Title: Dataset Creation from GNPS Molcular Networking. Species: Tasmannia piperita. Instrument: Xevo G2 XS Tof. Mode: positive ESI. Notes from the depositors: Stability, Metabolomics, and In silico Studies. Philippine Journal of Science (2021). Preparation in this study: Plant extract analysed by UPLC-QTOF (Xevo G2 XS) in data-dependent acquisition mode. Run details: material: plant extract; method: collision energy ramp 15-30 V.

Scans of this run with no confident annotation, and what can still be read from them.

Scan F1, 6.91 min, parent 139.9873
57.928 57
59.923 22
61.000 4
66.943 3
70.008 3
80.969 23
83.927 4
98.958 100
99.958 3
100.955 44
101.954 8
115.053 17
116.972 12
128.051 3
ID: Reads as inorganic or metal-containing ion. Estimated probability 0.80.

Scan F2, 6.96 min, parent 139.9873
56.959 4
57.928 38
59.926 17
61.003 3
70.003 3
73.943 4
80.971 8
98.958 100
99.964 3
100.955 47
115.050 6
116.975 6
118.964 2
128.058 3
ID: Reads as inorganic or metal-containing ion. Estimated probability 0.80.

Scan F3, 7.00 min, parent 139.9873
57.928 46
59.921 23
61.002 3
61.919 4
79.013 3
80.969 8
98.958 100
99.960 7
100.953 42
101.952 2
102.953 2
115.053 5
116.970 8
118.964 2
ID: Reads as inorganic or metal-containing ion. Estimated probability 0.80.

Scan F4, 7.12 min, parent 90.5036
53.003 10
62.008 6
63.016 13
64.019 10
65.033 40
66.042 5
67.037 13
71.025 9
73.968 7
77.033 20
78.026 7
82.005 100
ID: Formula: undetermined. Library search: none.

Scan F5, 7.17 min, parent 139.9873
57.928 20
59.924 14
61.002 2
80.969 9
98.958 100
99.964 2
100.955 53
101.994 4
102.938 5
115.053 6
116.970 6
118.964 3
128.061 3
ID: Reads as inorganic or metal-containing ion. Estimated probability 0.80.

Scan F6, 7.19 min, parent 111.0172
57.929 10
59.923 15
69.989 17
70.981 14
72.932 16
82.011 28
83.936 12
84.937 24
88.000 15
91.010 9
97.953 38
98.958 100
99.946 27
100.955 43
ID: Reads as inorganic or metal-containing ion. Estimated probability 0.80.

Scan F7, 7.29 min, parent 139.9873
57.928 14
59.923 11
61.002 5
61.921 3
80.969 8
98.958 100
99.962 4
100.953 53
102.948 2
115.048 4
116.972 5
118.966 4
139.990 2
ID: Reads as inorganic or metal-containing ion. Estimated probability 0.80.

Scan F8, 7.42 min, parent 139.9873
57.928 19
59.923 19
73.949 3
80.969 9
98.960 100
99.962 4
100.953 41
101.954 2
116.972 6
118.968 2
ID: Reads as inorganic or metal-containing ion. Estimated probability 0.80.

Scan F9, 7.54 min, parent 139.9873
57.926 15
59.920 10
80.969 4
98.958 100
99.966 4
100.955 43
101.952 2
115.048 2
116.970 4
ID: Reads as inorganic or metal-containing ion. Estimated probability 0.80.

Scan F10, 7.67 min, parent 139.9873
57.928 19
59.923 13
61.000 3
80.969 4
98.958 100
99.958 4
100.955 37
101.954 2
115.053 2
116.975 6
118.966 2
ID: Reads as inorganic or metal-containing ion. Estimated probability 0.80.

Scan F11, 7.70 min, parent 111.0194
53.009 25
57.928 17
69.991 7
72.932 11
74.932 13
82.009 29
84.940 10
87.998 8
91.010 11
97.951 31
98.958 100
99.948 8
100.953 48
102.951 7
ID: Reads as inorganic or metal-containing ion. Estimated probability 0.80.

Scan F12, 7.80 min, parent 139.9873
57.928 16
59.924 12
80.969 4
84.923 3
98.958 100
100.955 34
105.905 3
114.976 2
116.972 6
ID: Reads as inorganic or metal-containing ion. Estimated probability 0.80.

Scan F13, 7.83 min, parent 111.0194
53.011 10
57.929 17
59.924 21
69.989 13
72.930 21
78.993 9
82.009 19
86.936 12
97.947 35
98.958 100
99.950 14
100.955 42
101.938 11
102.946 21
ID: Reads as inorganic or metal-containing ion. Estimated probability 0.80.

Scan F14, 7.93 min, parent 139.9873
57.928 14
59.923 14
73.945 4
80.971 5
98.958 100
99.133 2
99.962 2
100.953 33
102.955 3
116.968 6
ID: Reads as inorganic or metal-containing ion. Estimated probability 0.80.

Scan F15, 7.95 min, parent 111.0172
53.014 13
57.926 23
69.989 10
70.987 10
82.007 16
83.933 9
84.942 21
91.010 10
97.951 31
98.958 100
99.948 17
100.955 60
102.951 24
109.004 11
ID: Reads as inorganic or metal-containing ion. Estimated probability 0.80.
